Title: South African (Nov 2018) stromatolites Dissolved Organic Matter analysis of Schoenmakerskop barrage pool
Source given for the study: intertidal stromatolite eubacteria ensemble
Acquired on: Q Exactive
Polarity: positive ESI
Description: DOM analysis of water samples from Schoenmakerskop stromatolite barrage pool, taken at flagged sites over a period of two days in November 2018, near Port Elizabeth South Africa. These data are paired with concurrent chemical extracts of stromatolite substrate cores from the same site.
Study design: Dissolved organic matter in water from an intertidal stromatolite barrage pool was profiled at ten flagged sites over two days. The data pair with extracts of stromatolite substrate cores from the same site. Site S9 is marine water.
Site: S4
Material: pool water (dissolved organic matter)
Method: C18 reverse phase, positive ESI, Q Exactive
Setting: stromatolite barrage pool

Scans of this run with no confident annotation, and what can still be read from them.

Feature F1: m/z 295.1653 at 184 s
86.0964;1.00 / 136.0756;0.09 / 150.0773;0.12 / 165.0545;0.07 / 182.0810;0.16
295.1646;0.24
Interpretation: Tentatively H-Leu-Tyr-OH, CC(C)CC(N)C(=O)NC(Cc1ccc(O)cc1)C(=O)O or a related isomer (C15H22N2O4, [M+H]+). Likely class: Carboxylic acids and derivatives. Confidence 0.65.
Ranked candidates for C15H22N2O4 [M+H]+: H-Leu-Tyr-OH, CC(C)CC(N)C(=O)NC(Cc1ccc(O)cc1)C(=O)O: 0.65 | Ile-Tyr, CCC(C)C(N)C(=O)NC(Cc1ccc(O)cc1)C(=O)O: 0.11 | none of these: 0.24
Peak formulas, by exact mass: 295.1646: precursor | 182.0810: C9H12NO3+ loss of C6H11NO | 165.0545: C9H9O3+ loss of C6H14N2O | 136.0756: C8H10NO+ loss of C7H13NO3 | 86.0964: C5H12N+

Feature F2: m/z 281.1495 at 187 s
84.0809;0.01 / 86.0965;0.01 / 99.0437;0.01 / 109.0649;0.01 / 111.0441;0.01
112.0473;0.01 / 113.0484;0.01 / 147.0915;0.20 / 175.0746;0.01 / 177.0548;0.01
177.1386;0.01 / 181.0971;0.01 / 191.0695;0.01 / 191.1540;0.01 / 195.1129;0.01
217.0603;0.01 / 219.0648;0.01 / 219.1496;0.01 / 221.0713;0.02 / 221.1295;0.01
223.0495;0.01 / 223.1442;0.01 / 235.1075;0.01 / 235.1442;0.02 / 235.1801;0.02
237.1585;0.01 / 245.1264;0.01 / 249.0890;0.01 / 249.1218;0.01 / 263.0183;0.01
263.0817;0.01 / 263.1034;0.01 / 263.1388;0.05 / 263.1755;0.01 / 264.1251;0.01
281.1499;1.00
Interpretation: Best ion formula, uncertain: C14H21N2O4+. Confidence 0.84.
Peak formulas, by exact mass: 281.1499: precursor | 263.1388: C14H19N2O3+ loss of H2O | 235.1442: C13H19N2O2+ loss of CH2O2 | 219.1496: C13H19N2O+ loss of CH2O3 | 177.0548: C10H9O3+ loss of C4H12N2O | 175.0746: C11H11O2+ loss of C3H10N2O2 | 147.0915: C9H11N2+ loss of C5H10O4 | 111.0441: C6H7O2+ loss of C8H14N2O2

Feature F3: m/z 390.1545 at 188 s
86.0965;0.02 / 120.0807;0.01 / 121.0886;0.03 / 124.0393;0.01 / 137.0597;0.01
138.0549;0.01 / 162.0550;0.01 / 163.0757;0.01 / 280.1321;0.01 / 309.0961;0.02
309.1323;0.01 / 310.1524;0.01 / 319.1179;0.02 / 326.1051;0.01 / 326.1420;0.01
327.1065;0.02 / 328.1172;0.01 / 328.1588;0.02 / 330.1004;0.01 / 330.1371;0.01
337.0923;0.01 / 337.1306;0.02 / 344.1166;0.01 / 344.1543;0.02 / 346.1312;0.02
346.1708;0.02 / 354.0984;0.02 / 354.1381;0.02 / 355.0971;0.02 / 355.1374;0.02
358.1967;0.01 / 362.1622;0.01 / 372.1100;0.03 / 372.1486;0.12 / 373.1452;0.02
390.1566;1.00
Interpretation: Best ion formula, uncertain: C20H24NO7+.

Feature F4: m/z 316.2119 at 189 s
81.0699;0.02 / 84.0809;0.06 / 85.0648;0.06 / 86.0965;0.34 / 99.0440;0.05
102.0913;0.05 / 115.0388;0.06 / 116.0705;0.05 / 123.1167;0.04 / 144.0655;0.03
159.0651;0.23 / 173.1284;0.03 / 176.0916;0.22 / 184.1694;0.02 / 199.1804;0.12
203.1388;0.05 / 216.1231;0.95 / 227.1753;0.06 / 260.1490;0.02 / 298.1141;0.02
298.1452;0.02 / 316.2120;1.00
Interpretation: [M+H]+ of C16H29NO5; best candidate, uncertain: COC(=O)CCC(=O)OCCN1C(C)(C)CC(O)CC1(C)C. Confidence 0.63.
Ranked candidates for C16H29NO5 [M+H]+: COC(=O)CCC(=O)OCCN1C(C)(C)CC(O)CC1(C)C: 0.63 | C=C(CC(=O)OC)OOCCN1C(C)(C)CC(O)CC1(C)C: 0.06 | COC(=O)CCC(=O)OCCN1C(C)(C)CCC(O)C1(C)C: 0.03 | none of these: 0.28
Peak formulas, by exact mass: 316.2120: precursor | 216.1231: C10H18NO4+ loss of C6H12O | 176.0916: C7H14NO4+ loss of C9H16O | 159.0651: C7H11O4+ loss of C9H19NO | 123.1167: C9H15+ loss of C7H15NO5 | 116.0705: C5H10NO2+ | 115.0388: C5H7O3+ | 102.0913: C5H12NO+ | 99.0440: C5H7O2+ | 86.0965: C5H12N+ | 85.0648: C5H9O+ | 84.0809: C5H10N+

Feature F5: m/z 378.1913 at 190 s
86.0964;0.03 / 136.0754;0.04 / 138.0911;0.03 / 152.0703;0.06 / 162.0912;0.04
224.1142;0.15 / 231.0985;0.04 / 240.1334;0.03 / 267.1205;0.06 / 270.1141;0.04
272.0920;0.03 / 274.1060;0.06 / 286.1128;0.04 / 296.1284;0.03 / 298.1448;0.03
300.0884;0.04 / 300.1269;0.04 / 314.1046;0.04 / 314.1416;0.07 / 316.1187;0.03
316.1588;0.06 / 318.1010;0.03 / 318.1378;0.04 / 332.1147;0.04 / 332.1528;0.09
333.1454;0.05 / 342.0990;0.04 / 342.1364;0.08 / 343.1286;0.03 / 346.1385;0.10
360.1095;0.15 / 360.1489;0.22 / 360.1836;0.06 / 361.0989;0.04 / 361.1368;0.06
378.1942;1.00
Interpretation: Low-mass fragments fit 152.0703 C8H10NO2+, 138.0911 C8H12NO+, 136.0754 C8H10NO+, 86.0964 C5H12N+. Possible markers: 136.0754 (tyrosine immonium). No formula scored well. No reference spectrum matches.

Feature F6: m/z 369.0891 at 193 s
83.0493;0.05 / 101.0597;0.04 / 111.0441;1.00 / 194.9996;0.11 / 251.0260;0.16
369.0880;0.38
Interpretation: Low-mass fragments fit 111.0441 C6H7O2+, 83.0493 C5H7O+. Candidate ion formulas, none certain: C21H18ClO4+ (score 0.10, explains 83%). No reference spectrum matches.

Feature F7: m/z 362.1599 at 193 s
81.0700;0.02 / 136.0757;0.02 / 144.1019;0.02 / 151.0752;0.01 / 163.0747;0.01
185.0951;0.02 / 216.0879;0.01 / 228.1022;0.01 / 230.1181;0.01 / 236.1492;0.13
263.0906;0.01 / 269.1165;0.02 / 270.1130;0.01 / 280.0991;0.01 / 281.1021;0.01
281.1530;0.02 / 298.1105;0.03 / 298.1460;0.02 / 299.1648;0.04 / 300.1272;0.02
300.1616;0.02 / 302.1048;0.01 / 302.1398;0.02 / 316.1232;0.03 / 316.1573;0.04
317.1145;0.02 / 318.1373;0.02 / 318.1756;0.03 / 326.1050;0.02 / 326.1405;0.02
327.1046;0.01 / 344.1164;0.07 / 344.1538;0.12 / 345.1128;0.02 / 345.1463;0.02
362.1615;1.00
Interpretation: Low-mass fragments fit 144.1019 C7H14NO2+, 136.0757 C8H10NO+, 81.0700 C6H9+. No formula scored well. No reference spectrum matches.

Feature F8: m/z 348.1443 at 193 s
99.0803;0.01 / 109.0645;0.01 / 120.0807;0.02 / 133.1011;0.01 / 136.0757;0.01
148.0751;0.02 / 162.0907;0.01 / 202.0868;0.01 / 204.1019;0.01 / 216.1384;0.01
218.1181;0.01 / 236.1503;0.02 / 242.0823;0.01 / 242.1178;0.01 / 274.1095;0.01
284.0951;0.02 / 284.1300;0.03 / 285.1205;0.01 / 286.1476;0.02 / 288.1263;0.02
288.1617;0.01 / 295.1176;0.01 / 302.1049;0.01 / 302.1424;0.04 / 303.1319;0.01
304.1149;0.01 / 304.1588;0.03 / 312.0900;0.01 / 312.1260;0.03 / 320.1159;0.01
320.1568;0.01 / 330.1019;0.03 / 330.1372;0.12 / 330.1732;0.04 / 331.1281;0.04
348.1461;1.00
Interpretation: Low-mass fragments fit 136.0757 C8H10NO+, 133.1011 C10H13+, 120.0807 C8H10N+, 109.0645 C7H9O+, 99.0803 C6H11O+. No formula scored well. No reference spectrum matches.

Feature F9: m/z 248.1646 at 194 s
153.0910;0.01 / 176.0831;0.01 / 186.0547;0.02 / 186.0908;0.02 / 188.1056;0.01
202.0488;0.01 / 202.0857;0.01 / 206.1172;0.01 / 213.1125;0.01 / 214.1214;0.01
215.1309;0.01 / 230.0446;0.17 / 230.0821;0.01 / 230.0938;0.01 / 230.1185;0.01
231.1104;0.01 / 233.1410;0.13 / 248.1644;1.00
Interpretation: Best ion formula, uncertain: C15H22NO2+.

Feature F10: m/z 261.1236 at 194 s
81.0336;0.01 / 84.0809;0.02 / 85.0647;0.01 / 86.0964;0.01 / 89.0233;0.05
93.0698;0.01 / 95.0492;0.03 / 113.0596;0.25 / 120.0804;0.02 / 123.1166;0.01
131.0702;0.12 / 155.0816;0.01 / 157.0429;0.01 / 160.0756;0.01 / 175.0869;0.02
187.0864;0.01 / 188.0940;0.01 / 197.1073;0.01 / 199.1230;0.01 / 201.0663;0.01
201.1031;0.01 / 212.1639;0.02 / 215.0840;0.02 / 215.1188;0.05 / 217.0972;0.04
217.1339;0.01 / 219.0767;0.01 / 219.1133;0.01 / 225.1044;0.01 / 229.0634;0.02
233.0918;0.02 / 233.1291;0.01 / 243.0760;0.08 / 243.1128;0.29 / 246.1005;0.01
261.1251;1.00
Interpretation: Precursor loses H2O to 243.1128, CH2O2 to 215.1188. Candidate ion formulas, none certain: C14H17N2O3+ (score 0.96, explains 74%). Assuming C14H17N2O3+: assigned ions: 243.1128 C14H15N2O2+, 233.0918 C12H13N2O3+, 217.1339 C13H17N2O+, 217.0972 C12H13N2O2+, 215.1188 C13H15N2O+, 201.1031 C12H13N2O+, 175.0869 C10H11N2O+, 131.0702 C6H11O3+, 120.0804 C8H10N+, 113.0596 C6H9O2+, 95.0492 C6H7O+, 89.0233 C3H5O3+, 84.0809 C5H10N+. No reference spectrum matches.

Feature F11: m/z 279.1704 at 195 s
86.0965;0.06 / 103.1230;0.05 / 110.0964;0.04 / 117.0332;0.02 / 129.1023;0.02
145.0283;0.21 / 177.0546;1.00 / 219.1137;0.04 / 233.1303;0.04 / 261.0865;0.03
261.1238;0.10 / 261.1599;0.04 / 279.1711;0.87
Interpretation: [M+H]+ of C15H22N2O3; best candidate, uncertain: Feruloylcadaverine, COc1cc(C=CC(=O)NCCCCCN)ccc1O. Likely class: Cinnamic acids and derivatives. Confidence 0.63.
Ranked candidates for C15H22N2O3 [M+H]+: Feruloylcadaverine, COc1cc(C=CC(=O)NCCCCCN)ccc1O: 0.63 | none of these: 0.37
Peak formulas, by exact mass: 279.1711: precursor | 261.1599: C15H21N2O2+ loss of H2O | 219.1137: C12H15N2O2+ loss of C3H8O | 177.0546: C10H9O3+ loss of C5H14N2 | 145.0283: C9H5O2+ loss of C6H18N2O | 110.0964: C7H12N+ loss of C8H11NO3 | 103.1230: C5H15N2+ loss of C10H8O3 | 86.0965: C5H12N+ loss of C10H11NO3

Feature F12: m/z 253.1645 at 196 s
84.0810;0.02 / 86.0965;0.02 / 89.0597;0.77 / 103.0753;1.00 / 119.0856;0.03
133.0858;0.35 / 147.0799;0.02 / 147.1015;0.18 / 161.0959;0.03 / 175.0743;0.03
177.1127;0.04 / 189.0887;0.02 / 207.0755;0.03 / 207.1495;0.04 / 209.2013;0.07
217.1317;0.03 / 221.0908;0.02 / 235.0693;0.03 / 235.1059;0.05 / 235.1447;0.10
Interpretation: [M+H]+ of C11H24O6, probably 2,5,8,11,14-Pentaoxahexadecan-16-ol, COCCOCCOCCOCCOCCO. Likely class: Organooxygen compounds. Confidence 0.81.
Ranked candidates for C11H24O6 [M+H]+: 2,5,8,11,14-Pentaoxahexadecan-16-ol, COCCOCCOCCOCCOCCO: 0.81 | none of these: 0.19
Peak formulas, by exact mass: 177.1127: C8H17O4+ loss of C3H8O2 | 147.1015: C7H15O3+ loss of C4H10O3 | 133.0858: C6H13O3+ loss of C5H12O3 | 103.0753: C5H11O2+ loss of C6H14O4 | 89.0597: C4H9O2+ loss of C7H16O4

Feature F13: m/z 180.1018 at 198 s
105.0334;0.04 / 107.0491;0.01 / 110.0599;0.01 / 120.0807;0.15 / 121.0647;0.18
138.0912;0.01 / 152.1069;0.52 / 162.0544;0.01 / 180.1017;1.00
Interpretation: [M+H]+ of C10H13NO2; best candidate, uncertain: fusaric acid, CCCCc1ccc(C(=O)O)nc1. Likely class: Pyridines and derivatives. Confidence 0.63.
Ranked candidates for C10H13NO2 [M+H]+: fusaric acid, CCCCc1ccc(C(=O)O)nc1: 0.63 | none of these: 0.37
Peak formulas, by exact mass: 180.1017: precursor | 152.1069: C9H14NO+ loss of CO | 121.0647: C8H9O+ loss of C2H5NO | 120.0807: C8H10N+ loss of C2H4O2 | 105.0334: C7H5O+ loss of C3H9NO

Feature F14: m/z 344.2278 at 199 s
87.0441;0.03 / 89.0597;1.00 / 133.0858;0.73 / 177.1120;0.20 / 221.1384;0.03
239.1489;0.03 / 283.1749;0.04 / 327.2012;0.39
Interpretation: [M+NH4]+ of C14H30O8, probably heptaethylene glycol, OCCOCCOCCOCCOCCOCCOCCO. Likely class: Organooxygen compounds. Confidence 0.80.
Ranked candidates for C14H30O8 [M+NH4]+: heptaethylene glycol, OCCOCCOCCOCCOCCOCCOCCO: 0.80 | none of these: 0.20
Peak formulas, by exact mass: 327.2012: C14H31O8+ loss of NH3 | 283.1749: C12H27O7+ loss of C2H7NO | 177.1120: C8H17O4+ loss of C6H17NO4 | 133.0858: C6H13O3+ | 89.0597: C4H9O2+

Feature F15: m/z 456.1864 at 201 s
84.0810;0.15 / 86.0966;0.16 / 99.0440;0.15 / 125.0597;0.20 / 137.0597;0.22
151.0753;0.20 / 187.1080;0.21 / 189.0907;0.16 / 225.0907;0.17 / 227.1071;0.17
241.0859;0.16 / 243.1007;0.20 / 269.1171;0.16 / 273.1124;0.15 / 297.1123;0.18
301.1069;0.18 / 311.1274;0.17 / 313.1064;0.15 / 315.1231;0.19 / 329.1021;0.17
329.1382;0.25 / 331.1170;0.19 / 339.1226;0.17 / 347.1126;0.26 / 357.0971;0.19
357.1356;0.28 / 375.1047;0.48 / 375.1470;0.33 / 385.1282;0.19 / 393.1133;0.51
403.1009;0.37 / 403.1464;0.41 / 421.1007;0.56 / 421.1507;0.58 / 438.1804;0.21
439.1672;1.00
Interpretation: Best ion formula, uncertain: C21H30NO10+. Confidence 0.78.
Peak formulas, by exact mass: 421.1507: C21H25O9+ loss of H2O + NH3 | 403.1464: C17H25NO10+• | 385.1282: C21H21O7+ loss of H9NO3 | 357.0971: C19H17O7+ loss of C2H13NO3 | 347.1126: C18H19O7+ loss of C3H11NO3 | 339.1226: C20H19O5+ loss of CH11NO5 | 331.1170: C18H19O6+ loss of C3H11NO4 | 329.1382: C19H21O5+ loss of C2H9NO5 | 329.1021: C18H17O6+ loss of C3H13NO4 | 315.1231: C18H19O5+ loss of C3H11NO5 | 313.1064: C18H17O5+ loss of C3H13NO5 | 311.1274: C19H19O4+ loss of C2H11NO6 | 297.1123: C18H17O4+ loss of C3H13NO6 | 273.1124: C16H17O4+ loss of C5H13NO6 | 243.1007: C15H15O3+ | 241.0859: C15H13O3+ | 227.1071: C15H15O2+ | 225.0907: C15H13O2+ | 189.0907: C12H13O2+ | 151.0753: C9H11O2+ | 137.0597: C8H9O2+ | 125.0597: C7H9O2+ | 99.0440: C5H7O2+

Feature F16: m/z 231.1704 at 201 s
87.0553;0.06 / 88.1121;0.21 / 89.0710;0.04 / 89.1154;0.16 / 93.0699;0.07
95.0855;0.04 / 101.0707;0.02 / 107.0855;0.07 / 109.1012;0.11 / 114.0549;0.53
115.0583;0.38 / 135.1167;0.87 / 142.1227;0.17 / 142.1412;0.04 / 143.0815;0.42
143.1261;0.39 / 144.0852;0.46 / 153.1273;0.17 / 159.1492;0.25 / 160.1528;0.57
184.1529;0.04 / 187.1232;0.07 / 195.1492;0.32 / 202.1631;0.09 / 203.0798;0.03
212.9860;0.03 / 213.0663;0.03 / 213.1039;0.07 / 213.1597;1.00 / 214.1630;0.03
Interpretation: Likely formula C11H22N2O3 ([M+H]+, ion C11H23N2O3+). Confidence 0.81.
Peak formulas, by exact mass: 213.1597: C11H21N2O2+ loss of H2O | 195.1492: C11H19N2O+ loss of 2 H2O | 159.1492: C8H19N2O+ loss of C3H4O2 | 153.1273: C10H17O+ loss of CH6N2O2 | 143.0815: C6H11N2O2+ loss of C5H12O | 142.1227: C8H16NO+ loss of C3H7NO2 | 135.1167: C10H15+ loss of CH8N2O3 | 114.0549: C5H8NO2+ loss of C6H15NO | 109.1012: C8H13+ loss of C3H10N2O3 | 107.0855: C8H11+ loss of C3H12N2O3 | 95.0855: C7H11+ loss of C4H12N2O3 | 93.0699: C7H9+ loss of C4H14N2O3 | 88.1121: C5H14N+ loss of C6H9NO3 | 87.0553: C3H7N2O+ loss of C8H16O2
